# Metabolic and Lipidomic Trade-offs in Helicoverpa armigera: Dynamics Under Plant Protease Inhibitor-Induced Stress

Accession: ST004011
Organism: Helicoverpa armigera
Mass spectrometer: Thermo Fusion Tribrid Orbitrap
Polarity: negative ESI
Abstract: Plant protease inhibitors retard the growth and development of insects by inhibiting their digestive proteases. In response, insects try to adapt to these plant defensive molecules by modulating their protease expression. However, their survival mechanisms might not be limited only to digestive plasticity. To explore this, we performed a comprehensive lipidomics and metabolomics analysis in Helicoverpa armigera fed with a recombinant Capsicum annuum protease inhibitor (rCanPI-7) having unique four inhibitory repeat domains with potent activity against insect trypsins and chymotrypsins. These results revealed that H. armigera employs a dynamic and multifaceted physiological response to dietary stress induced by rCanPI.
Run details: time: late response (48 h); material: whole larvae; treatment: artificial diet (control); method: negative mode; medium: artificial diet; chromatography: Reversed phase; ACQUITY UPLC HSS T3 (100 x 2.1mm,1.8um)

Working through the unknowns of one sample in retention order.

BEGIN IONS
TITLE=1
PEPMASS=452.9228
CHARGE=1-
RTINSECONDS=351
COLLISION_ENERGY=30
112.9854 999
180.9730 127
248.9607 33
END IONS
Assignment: Reads as salt cluster ion (C7H7O14Na6-).

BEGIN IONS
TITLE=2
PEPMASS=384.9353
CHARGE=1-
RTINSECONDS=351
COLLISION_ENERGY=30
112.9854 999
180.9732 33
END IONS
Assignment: Reads as salt cluster ion (C6O6F9Na2-).

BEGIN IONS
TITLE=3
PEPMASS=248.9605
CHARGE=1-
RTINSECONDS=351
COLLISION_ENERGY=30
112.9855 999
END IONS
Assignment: Likely inorganic or metal-containing ion.

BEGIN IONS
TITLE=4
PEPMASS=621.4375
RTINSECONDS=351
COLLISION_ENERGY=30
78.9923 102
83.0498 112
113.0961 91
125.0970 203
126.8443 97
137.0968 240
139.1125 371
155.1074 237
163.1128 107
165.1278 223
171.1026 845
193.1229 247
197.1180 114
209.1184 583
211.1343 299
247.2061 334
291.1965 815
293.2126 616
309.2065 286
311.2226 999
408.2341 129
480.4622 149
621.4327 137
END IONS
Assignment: Best ion formula, uncertain: C36H61O8-. A better scan would help confirm this.
Annotated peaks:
83.0498 = C5H7O-
125.0970 = C8H13O-
137.0968 = C9H13O-
139.1125 = C9H15O-
155.1074 = C9H15O2-
163.1128 = C11H15O-
165.1278 = C11H17O-
171.1026 = C9H15O3-
193.1229 = C12H17O2-
197.1180 = C11H17O3-
209.1184 = C12H17O3-
211.1343 = C12H19O3-
247.2061 = C17H27O-
291.1965 = C18H27O3-
293.2126 = C18H29O3-
309.2065 = C18H29O4-
311.2226 = C18H31O4-
621.4327 = C36H61O8- precursor

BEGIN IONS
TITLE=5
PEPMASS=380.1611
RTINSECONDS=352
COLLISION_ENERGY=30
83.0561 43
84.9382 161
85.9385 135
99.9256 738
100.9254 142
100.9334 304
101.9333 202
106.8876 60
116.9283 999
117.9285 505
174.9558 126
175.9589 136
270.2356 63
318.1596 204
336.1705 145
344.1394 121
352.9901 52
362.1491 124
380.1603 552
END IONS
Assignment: Precursor loses H2O to 362.1491, 2 H2O to 344.1394, CO2 to 336.1705.

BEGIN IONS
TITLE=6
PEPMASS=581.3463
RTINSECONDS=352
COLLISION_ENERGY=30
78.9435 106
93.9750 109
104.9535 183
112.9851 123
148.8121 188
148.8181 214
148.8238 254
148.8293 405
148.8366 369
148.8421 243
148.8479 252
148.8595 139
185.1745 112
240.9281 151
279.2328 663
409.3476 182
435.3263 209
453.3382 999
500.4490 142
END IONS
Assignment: Best ion formula, uncertain: C33H50NaO7-. Another ion of the same compound would help confirm this. Much of the strong signal is not assigned to this ion.

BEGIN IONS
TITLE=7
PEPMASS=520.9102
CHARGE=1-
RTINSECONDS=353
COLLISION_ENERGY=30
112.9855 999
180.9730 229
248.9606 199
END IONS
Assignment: Likely inorganic or metal-containing ion.

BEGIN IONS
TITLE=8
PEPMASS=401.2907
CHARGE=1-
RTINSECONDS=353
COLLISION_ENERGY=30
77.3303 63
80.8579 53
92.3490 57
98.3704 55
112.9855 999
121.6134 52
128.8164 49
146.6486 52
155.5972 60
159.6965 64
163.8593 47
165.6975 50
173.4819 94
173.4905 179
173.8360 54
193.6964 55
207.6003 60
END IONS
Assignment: Best ion formula, uncertain: C22H41O6-. Much of the strong signal is not assigned to this ion.

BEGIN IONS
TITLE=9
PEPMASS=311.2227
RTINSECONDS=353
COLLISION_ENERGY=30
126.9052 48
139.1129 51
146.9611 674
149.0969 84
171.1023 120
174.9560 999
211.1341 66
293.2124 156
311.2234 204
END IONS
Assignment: Best ion formula, uncertain: C18H31O4-. Much of the strong signal is not assigned to this ion. The spectrum may be mixed.

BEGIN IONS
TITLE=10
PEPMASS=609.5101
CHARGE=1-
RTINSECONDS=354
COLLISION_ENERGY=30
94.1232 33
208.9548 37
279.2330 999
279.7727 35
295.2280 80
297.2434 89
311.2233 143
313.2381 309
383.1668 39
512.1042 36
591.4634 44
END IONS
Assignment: Best ion formula, uncertain: C37H69O6-.
Annotated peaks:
279.2330 = C18H31O2-
295.2280 = C18H31O3-
297.2434 = C18H33O3-
311.2233 = C18H31O4-
313.2381 = C18H33O4-

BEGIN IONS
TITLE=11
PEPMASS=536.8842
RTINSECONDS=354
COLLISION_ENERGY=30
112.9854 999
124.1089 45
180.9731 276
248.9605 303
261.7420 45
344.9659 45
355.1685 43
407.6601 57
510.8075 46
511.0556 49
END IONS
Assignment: Likely inorganic or metal-containing ion.

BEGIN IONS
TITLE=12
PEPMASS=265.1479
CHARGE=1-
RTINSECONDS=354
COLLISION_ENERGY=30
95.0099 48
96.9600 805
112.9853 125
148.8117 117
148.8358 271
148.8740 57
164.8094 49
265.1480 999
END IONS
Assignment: [M-H]- of C12H26O4S; a weak lead is Dodecyl sulfate, CCCCCCCCCCCCOS(=O)(=O)O or something close to it.

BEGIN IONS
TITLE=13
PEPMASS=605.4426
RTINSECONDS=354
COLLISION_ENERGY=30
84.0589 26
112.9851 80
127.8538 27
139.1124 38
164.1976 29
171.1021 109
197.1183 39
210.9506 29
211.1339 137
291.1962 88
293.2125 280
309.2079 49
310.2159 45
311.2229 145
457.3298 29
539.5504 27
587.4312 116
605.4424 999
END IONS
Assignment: Best ion formula, uncertain: C36H61O7-.
Annotated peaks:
139.1124 = C9H15O-
171.1021 = C9H15O3-
197.1183 = C11H17O3-
211.1339 = C12H19O3-
291.1962 = C18H27O3-
293.2125 = C18H29O3-
309.2079 = C18H29O4-
310.2159 = C18H30O4-•
311.2229 = C18H31O4-
457.3298 = C29H45O4-
587.4312 = C36H59O6- (loss of H2O)
605.4424 = C36H61O7- precursor

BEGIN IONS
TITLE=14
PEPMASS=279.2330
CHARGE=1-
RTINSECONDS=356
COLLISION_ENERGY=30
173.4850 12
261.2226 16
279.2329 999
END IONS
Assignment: Ion C18H31O2-, likely [M-H]- of C18H32O2; structure open. A better scan would help confirm this.
Annotated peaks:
261.2226 = C18H29O- (loss of H2O)
279.2329 = C18H31O2- precursor

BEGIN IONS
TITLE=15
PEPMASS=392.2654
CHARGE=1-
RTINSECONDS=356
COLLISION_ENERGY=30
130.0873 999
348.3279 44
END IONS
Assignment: Candidate ion formulas, none certain: C19H38NO7- 0.45.

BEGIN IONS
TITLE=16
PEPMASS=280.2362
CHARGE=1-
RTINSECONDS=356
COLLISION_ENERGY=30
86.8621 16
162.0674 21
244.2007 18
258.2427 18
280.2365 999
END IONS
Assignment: Best ion formula, uncertain: C18H31O2-. The selected precursor is its M+1 isotope peak.

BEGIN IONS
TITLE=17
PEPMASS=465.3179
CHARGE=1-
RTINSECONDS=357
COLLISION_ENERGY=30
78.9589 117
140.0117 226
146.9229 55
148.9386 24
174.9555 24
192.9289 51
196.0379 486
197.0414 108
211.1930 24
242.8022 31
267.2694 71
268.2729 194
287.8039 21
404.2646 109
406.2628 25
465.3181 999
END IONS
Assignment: Ion formula C23H47NO6P-; adduct and structure open. Likely class: Glycerophospholipids. The selected precursor is its M+1 isotope peak.

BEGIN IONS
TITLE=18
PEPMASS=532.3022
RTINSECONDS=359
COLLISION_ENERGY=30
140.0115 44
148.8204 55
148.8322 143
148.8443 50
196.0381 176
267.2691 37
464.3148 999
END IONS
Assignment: Likely the lipid LPE O-18:1 (C23H48NO6P, [M-H+HCOONa]-). Another ion of the same compound would help confirm this.

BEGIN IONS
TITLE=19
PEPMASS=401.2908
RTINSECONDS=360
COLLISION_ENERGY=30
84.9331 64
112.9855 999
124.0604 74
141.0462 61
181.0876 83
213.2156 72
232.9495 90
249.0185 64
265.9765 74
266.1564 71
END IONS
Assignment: Best ion formula, uncertain: C22H41O6-. Much of the strong signal is not assigned to this ion.
